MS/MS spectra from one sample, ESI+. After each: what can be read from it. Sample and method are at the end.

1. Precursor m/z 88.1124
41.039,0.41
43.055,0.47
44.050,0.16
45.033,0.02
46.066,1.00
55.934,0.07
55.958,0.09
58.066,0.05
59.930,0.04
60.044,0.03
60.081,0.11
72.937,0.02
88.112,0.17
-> C5H14N+; most likely C5H13N as [M+H]+. No structure assigned. Class: Organonitrogen compounds. Estimated probability 0.89.
Fragment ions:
- m/z 88.112 C5H14N+ precursor
- m/z 60.081 C3H10N+ (loss of C2H4)
- m/z 58.066 C3H8N+ (loss of C2H6)
- m/z 46.066 C2H8N+ (loss of C3H6)
- m/z 44.050 C2H6N+ (loss of C3H8)
- m/z 43.055 C3H7+ (loss of C2H7N)
- m/z 41.039 C3H5+ (loss of C2H9N)
Candidates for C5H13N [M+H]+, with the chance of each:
- N-ethylpropan-1-amine, CCCNCC, p=16%
- N,N-dimethylpropan-1-amine, CCCN(C)C, p=8%
- N-ethylpropan-2-amine, CCNC(C)C, p=4%
- methanidyl-methyl-propan-2-ylazanium, [CH2-][NH+](C)C(C)C, p=3%
- something else, p=69%

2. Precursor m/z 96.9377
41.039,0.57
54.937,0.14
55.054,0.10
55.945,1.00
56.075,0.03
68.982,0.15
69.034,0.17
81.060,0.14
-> Likely inorganic or metal-containing ion. Estimated probability 0.80.

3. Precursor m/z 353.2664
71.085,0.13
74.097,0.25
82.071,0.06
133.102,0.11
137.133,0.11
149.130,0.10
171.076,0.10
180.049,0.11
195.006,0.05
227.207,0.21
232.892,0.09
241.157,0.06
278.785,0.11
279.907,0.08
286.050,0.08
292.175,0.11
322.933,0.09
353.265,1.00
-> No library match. No confident formula. By mass alone: 137.133 C10H17+, 74.097 C4H12N+, 71.085 C5H11+.

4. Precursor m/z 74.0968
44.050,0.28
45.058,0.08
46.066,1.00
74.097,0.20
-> Ion formula C4H12N+; adduct and structure open. May be an in-source fragment. Estimated probability 0.98.
Fragment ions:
- m/z 74.097 C4H12N+ precursor
- m/z 46.066 C2H8N+ (loss of C2H4)
- m/z 44.050 C2H6N+ (loss of C2H6)

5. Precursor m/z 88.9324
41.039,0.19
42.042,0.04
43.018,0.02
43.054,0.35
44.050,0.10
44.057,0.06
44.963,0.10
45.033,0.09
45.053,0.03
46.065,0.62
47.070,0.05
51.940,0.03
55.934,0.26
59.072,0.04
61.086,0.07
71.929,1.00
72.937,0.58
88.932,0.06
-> Likely iron adduct ion: FeHO2+. Estimated probability 0.97.

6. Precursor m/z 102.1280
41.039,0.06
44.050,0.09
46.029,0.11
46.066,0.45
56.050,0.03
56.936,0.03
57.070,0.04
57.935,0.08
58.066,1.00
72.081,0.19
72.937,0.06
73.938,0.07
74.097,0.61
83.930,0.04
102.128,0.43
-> [M+H]+ of C6H15N, probably Triethylamine, CCN(CC)CC. Estimated probability 0.80.
Fragment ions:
- m/z 102.128 C6H16N+ precursor
- m/z 74.097 C4H12N+ (loss of C2H4)
- m/z 72.081 C4H10N+ (loss of C2H6)
- m/z 58.066 C3H8N+ (loss of C3H8)
- m/z 46.066 C2H8N+ (loss of C4H8)
- m/z 44.050 C2H6N+ (loss of C4H10)
- m/z 41.039 C3H5+ (loss of C3H11N)
Candidates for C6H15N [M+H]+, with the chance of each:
- Triethylamine, CCN(CC)CC, p=80%
- something else, p=20%

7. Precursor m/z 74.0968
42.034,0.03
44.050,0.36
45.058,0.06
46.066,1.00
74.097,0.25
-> Ion formula C4H12N+; adduct and structure open. May be an in-source fragment. Estimated probability 0.98.
Fragment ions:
- m/z 74.097 C4H12N+ precursor
- m/z 46.066 C2H8N+ (loss of C2H4)
- m/z 44.050 C2H6N+ (loss of C2H6)

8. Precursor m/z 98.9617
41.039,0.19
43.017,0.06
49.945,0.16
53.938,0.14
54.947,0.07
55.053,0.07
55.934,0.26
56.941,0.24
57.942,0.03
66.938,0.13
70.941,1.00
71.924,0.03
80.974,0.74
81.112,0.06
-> Likely inorganic or metal-containing ion. Estimated probability 0.80.

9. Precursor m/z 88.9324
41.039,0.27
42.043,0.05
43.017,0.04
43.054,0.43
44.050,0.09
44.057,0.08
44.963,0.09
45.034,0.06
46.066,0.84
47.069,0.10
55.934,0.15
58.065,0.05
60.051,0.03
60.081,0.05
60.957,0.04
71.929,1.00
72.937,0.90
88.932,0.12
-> Likely iron adduct ion: FeHO2+. Estimated probability 0.97.

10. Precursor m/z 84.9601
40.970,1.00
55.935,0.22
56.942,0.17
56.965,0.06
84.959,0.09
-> Likely inorganic or metal-containing ion. Estimated probability 0.80.

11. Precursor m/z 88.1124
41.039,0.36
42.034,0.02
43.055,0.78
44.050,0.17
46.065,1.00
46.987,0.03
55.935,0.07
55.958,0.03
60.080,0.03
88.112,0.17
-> C5H14N+; most likely C5H13N as [M+H]+. No structure assigned. Estimated probability 0.89.
Fragment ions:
- m/z 88.112 C5H14N+ precursor
- m/z 46.065 C2H8N+ (loss of C3H6)
- m/z 44.050 C2H6N+ (loss of C3H8)
- m/z 43.055 C3H7+ (loss of C2H7N)
- m/z 41.039 C3H5+ (loss of C2H9N)
Candidates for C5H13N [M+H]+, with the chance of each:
- N-ethylpropan-1-amine, CCCNCC, p=16%
- N,N-dimethylpropan-1-amine, CCCN(C)C, p=8%
- N-ethylpropan-2-amine, CCNC(C)C, p=4%
- methanidyl-methyl-propan-2-ylazanium, [CH2-][NH+](C)C(C)C, p=3%
- something else, p=69%

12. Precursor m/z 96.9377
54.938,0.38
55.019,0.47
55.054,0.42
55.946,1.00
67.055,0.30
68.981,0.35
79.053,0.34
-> Likely inorganic or metal-containing ion. Estimated probability 0.80.

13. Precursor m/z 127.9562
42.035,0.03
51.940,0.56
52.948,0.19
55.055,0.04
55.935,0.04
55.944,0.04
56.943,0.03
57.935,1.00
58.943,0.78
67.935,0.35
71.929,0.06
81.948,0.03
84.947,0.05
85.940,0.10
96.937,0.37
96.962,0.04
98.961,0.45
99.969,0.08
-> Likely inorganic or metal-containing ion. Estimated probability 0.80.

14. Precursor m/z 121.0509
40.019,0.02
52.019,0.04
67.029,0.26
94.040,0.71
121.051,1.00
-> [M+H]+ of C5H4N4, probably Purine, c1ncc2nc[nH]c2n1. Estimated probability 0.86.
Fragment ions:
- m/z 121.051 C5H5N4+ precursor
- m/z 94.040 C4H4N3+ (loss of HCN)
- m/z 67.029 C3H3N2+ (loss of C2H2N2)
- m/z 52.019 C3H2N+ (loss of C2H3N3)
Candidates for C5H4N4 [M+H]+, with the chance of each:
- Purine, c1ncc2nc[nH]c2n1, p=86%
- something else, p=14%

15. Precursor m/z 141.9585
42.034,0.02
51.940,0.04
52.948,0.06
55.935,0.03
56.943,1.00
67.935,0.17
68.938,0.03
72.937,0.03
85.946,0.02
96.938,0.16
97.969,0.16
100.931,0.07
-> Likely inorganic or metal-containing ion. Estimated probability 0.80.

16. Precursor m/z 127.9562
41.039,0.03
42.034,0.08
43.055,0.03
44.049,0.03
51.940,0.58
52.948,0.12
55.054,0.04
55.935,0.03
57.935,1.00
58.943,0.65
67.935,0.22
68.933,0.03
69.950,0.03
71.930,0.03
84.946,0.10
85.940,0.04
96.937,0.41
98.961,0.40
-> Likely inorganic or metal-containing ion. Estimated probability 0.80.

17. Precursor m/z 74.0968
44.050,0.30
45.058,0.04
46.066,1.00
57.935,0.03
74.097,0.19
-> Ion formula C4H12N+; adduct and structure open. May be an in-source fragment. Estimated probability 0.98.
Fragment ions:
- m/z 74.097 C4H12N+ precursor
- m/z 46.066 C2H8N+ (loss of C2H4)
- m/z 44.050 C2H6N+ (loss of C2H6)

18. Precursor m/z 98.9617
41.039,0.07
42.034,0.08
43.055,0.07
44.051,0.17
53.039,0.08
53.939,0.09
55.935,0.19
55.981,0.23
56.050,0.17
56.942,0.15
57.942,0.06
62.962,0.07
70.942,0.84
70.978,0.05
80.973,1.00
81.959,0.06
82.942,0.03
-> Likely inorganic or metal-containing ion. Estimated probability 0.80.

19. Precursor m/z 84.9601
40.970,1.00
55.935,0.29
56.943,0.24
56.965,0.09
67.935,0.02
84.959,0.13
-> Likely inorganic or metal-containing ion. Estimated probability 0.80.

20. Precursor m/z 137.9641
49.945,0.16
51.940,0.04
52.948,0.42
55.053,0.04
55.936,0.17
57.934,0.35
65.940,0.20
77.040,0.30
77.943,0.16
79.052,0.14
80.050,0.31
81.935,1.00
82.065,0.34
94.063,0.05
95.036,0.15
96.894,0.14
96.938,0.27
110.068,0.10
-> Likely inorganic or metal-containing ion. Estimated probability 0.65.

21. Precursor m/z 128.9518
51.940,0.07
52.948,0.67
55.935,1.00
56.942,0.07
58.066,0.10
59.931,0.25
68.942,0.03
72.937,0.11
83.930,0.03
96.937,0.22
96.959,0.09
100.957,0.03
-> Likely inorganic or metal-containing ion. Estimated probability 0.80.

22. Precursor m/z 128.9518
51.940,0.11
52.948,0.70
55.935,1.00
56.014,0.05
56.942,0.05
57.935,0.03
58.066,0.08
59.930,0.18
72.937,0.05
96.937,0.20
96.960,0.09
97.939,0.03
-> Likely inorganic or metal-containing ion. Estimated probability 0.80.

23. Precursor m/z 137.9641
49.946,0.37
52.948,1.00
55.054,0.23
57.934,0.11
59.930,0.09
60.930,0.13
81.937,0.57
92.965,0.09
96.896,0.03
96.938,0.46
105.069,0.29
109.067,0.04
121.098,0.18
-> Likely inorganic or metal-containing ion. Estimated probability 0.80.

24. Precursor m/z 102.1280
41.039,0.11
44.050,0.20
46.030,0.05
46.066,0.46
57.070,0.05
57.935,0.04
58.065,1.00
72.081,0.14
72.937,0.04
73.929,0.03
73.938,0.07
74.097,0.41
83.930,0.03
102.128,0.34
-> [M+H]+ of C6H15N, probably Triethylamine, CCN(CC)CC. Estimated probability 0.80.
Fragment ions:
- m/z 102.128 C6H16N+ precursor
- m/z 74.097 C4H12N+ (loss of C2H4)
- m/z 72.081 C4H10N+ (loss of C2H6)
- m/z 58.065 C3H8N+ (loss of C3H8)
- m/z 57.070 C4H9+ (loss of C2H7N)
- m/z 46.066 C2H8N+ (loss of C4H8)
- m/z 44.050 C2H6N+ (loss of C4H10)
- m/z 41.039 C3H5+ (loss of C3H11N)
Candidates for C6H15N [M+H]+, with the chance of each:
- Triethylamine, CCN(CC)CC, p=80%
- something else, p=20%

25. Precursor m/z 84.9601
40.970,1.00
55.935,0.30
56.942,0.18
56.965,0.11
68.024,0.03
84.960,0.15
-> Likely inorganic or metal-containing ion. Estimated probability 0.80.

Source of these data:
Sample origin: Homo sapiens
Instrument: 6545 Q-TOF LC/MS
Sample: dose: 05 uL injection
Data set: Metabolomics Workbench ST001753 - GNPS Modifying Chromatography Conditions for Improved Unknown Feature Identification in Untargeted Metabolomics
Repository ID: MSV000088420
